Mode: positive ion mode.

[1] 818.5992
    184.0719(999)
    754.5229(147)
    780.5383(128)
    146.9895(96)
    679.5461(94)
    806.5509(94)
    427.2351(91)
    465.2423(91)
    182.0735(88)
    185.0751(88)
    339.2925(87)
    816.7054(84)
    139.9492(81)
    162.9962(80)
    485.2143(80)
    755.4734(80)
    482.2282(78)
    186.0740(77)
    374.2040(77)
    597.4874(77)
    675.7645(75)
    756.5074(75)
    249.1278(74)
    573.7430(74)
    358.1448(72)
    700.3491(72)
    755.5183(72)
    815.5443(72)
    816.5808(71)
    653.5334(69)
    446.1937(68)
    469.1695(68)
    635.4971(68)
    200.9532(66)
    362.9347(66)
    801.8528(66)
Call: Best ion formula, uncertain: C48H85NO7P+. A better scan would help confirm this. Confidence 0.56. tR 497 s.
Peak assignments: 249.1278 = C18H17O+; 465.2423 = C25H38O6P+; 482.2282 = C24H37NO7P+; 635.4971 = C35H72O7P+ (loss of C13H13N)

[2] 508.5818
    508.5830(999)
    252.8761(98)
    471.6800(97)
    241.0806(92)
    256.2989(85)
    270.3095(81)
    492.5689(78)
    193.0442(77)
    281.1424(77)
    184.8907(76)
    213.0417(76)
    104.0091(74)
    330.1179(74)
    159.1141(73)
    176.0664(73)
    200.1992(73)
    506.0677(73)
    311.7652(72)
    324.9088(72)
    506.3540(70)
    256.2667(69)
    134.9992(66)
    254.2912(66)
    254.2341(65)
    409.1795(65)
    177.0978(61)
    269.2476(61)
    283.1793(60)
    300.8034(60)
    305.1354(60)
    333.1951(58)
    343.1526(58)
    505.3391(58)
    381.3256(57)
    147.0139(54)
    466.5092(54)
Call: Best ion formula, uncertain: C35H74N+. tR 614 s.

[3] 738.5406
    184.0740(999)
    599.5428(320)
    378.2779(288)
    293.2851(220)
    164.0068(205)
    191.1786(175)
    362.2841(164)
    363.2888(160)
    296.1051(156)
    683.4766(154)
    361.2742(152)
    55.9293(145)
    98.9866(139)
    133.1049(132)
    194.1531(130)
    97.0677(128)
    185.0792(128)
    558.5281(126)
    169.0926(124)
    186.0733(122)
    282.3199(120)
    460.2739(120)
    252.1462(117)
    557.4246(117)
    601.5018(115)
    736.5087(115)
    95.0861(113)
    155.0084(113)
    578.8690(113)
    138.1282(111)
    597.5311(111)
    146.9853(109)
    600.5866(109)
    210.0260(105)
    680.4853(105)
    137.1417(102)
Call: A weak lead: PC O-34:5, C42H76NO7P, [M+H]+. Confidence 0.58. tR 537 s.
Peak assignments: 95.0861 = C7H11+; 138.1282 = C9H16N+; 191.1786 = C14H23+; 194.1531 = C12H20NO+; 293.2851 = C20H37O+; 361.2742 = C23H37O3+; 363.2888 = C23H39O3+; 599.5428 = C40H71O3+ (loss of C2H6NO4P); 600.5866 = C41H76O2+•

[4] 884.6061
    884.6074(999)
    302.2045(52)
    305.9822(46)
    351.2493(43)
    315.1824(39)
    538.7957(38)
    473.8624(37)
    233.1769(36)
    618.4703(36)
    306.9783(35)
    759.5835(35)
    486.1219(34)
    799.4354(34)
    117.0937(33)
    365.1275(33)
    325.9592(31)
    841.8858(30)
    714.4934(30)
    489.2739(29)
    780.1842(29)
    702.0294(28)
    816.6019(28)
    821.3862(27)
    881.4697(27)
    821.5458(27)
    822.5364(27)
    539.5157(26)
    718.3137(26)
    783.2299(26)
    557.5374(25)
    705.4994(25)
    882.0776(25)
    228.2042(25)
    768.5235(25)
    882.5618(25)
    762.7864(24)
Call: Ion formula C46H87NNaO13+; adduct and structure open. Another ion of the same compound would help confirm this. tR 625 s.

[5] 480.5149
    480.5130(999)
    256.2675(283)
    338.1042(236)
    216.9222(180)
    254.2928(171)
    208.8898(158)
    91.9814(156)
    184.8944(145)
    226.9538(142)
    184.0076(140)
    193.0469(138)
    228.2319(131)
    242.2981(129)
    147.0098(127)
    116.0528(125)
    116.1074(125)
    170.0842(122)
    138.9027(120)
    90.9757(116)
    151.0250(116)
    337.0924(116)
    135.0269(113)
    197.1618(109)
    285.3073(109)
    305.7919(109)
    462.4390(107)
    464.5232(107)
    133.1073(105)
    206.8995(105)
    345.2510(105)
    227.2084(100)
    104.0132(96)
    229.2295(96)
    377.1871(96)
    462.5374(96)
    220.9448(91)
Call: Best ion formula, uncertain: C32H66NO+. A better scan would help confirm this. Some main peaks are unassigned, so the spectrum may be mixed. tR 697 s.

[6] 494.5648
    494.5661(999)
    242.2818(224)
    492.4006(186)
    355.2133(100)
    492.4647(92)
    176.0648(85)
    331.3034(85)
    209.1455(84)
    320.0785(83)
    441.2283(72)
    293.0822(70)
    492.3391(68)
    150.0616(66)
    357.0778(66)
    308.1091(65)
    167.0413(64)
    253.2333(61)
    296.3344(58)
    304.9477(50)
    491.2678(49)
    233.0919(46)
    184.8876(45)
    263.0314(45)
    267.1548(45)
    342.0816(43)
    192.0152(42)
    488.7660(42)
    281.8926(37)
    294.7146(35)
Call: Best ion formula, uncertain: C34H72N+. tR 570 s.

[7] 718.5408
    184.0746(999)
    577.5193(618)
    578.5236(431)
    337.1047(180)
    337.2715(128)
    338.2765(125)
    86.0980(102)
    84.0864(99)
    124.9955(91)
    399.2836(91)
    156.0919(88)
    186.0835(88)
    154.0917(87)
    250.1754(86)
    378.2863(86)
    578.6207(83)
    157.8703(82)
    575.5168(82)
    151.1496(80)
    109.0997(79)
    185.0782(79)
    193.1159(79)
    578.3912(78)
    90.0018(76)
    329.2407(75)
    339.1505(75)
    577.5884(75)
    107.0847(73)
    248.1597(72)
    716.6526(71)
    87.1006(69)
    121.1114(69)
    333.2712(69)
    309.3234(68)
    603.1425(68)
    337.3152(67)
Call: Best ion formula, uncertain: C39H77NO8P+. Class: Glycerophospholipids. Confidence 0.81. tR 529 s.
Peak assignments: 107.0847 = C8H11+; 337.2715 = C21H37O3+; 575.5168 = C34H72O4P+ (loss of C5H5NO4); 577.5193 = C37H69O4+ (loss of C2H8NO4P); 578.5236 = C33H73NO4P+ (loss of C6H4O4)

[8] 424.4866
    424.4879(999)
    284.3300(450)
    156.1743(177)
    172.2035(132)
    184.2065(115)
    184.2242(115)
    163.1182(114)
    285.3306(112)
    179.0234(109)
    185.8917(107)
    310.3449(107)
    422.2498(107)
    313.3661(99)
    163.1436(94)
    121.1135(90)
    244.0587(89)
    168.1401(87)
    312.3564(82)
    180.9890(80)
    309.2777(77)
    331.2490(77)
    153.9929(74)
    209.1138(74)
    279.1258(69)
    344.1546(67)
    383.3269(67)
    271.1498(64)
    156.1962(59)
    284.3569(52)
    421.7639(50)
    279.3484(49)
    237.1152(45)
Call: Ion formula C29H62N+; adduct and structure open. tR 537 s.

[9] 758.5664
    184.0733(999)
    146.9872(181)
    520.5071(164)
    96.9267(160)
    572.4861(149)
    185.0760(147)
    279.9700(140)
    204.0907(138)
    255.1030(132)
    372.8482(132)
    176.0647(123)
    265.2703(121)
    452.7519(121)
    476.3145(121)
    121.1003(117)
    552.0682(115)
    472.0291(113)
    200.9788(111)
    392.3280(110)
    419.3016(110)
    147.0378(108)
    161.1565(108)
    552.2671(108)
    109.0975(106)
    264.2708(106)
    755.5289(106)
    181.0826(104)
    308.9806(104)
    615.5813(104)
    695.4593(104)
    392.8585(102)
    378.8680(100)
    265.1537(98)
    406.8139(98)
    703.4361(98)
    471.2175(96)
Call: Probably PC 34:2, C42H80NO8P, as [M+H]+. tR 424 s.

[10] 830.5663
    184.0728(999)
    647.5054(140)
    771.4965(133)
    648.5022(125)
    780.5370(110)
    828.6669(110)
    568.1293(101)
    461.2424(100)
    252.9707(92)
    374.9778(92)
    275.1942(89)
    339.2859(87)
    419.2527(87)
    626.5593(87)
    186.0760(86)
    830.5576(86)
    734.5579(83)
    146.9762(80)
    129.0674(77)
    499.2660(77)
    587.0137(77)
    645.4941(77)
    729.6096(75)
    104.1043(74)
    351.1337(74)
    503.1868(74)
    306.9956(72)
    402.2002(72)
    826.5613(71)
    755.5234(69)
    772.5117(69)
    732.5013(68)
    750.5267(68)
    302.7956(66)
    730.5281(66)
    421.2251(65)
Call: Best ion formula, uncertain: C48H81NO8P+. Confidence 0.75. tR 501 s.
Peak assignments: 351.1337 = C18H24O5P+; 419.2527 = C21H40O6P+; 461.2424 = C26H38O5P+; 732.5013 = C42H71NO7P+ (loss of C6H10O); 771.4965 = C45H72O8P+ (loss of C3H9N)

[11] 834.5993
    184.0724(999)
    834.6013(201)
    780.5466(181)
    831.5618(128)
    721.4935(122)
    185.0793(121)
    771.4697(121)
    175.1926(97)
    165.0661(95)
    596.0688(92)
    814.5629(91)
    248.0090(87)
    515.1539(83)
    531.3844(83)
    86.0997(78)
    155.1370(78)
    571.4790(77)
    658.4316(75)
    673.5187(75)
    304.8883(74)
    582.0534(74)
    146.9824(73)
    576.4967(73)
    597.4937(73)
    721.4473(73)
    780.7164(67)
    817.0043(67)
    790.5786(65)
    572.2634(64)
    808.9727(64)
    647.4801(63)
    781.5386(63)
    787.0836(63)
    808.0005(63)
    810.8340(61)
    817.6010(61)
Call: Probably PC 40:6, C48H84NO8P, as [M+H]+. Confidence 0.75. tR 489 s.
Peak assignments: 248.0090 = C11H7NO4P+; 576.4967 = C36H66NO4+; 647.4801 = C39H68O5P+ (loss of C9H17NO3); 721.4935 = C45H70O5P+ (loss of C3H15NO3); 780.5466 = C48H77O6P+•; 790.5786 = C46H81NO7P+ (loss of C2H4O); 834.6013 = C48H85NO8P+ (precursor)

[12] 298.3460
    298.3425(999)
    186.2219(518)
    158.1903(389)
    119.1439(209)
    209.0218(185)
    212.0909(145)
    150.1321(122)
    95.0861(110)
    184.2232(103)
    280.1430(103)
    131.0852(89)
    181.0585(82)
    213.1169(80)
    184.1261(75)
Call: Small ions: 158.1903 C10H24N+, 95.0861 C7H11+. tR 410 s.

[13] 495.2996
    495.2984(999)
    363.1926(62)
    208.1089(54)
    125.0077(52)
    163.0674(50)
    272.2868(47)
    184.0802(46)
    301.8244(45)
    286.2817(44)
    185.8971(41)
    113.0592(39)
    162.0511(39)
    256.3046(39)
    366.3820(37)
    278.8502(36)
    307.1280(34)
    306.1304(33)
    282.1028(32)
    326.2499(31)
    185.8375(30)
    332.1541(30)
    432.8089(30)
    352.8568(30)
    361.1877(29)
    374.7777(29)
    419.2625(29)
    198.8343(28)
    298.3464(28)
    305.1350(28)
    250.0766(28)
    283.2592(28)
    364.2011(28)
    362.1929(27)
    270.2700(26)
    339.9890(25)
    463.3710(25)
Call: Ion formula C29H45NaO3P+; adduct and structure open. Another ion of the same compound would help confirm this. tR 582 s.

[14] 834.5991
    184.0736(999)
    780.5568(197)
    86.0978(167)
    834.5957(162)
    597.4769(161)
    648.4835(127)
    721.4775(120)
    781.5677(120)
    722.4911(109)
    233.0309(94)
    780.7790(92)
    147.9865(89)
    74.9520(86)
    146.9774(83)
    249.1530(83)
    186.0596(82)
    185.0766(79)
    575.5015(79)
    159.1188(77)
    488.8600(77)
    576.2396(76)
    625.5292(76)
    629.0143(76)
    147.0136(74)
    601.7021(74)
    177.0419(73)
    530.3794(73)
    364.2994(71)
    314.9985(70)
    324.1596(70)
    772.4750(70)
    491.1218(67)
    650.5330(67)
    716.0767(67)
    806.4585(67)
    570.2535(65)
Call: Probably PC 40:6, C48H84NO8P, as [M+H]+. Confidence 0.75. tR 499 s.
Peak assignments: 324.1596 = C20H22NO3+; 575.5015 = C37H67O4+; 625.5292 = C38H74O4P+; 721.4775 = C41H70O8P+ (loss of C7H15N); 722.4911 = C41H71O8P+•; 780.5568 = C44H79NO8P+ (loss of C4H6); 834.5957 = C48H85NO8P+ (precursor)

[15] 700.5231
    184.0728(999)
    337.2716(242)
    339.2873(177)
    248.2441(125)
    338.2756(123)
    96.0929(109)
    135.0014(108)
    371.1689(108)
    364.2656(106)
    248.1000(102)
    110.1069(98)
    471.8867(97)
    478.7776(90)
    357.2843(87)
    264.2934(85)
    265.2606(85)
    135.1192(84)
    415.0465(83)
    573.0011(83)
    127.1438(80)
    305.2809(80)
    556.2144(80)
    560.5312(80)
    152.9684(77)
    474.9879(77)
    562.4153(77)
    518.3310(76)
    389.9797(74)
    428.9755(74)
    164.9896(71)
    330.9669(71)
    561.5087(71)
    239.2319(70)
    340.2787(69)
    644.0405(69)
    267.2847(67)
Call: Best ion formula, uncertain: C39H75NO7P+. Class: Glycerophospholipids. A better scan would help confirm this. Confidence 0.80. tR 416 s.
Peak assignments: 337.2716 = C21H37O3+; 339.2873 = C21H39O3+; 364.2656 = C25H34NO+

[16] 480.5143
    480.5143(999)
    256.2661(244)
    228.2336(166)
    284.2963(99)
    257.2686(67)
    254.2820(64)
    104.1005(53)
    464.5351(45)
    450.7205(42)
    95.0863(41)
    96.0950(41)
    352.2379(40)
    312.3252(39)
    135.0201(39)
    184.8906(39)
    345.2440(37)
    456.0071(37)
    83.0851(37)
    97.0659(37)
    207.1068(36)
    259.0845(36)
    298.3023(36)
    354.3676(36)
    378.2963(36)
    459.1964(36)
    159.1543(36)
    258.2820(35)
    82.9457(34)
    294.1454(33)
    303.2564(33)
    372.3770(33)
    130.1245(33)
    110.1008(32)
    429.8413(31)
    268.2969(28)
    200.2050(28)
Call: Best ion formula, uncertain: C32H66NO+. A better scan would help confirm this. tR 708 s.

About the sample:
Organism: Homo sapiens
Instrument: maXis
Material: sputum
Method: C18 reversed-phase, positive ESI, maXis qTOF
Project: Cross Sectional CF Sputum Samples
